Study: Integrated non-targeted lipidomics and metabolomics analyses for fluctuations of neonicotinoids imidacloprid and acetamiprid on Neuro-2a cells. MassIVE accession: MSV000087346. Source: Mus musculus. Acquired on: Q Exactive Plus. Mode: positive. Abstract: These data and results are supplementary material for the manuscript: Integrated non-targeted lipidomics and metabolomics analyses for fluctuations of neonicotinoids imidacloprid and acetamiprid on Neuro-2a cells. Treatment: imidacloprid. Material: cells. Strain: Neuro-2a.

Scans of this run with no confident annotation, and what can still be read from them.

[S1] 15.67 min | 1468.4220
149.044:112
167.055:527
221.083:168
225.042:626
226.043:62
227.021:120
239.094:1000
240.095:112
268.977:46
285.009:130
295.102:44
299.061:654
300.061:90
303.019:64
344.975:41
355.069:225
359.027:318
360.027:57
Likely siloxane background ion. Estimated probability 0.95.

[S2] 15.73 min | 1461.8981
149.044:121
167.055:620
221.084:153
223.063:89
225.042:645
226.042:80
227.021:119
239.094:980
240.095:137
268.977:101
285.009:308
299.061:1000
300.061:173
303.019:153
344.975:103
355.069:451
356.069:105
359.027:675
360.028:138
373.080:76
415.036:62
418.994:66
Likely siloxane background ion. Estimated probability 0.95.

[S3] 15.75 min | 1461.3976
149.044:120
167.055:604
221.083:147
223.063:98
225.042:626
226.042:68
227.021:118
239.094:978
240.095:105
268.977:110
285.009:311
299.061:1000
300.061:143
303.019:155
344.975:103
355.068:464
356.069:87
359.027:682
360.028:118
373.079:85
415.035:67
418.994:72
Likely siloxane background ion. Estimated probability 0.95.
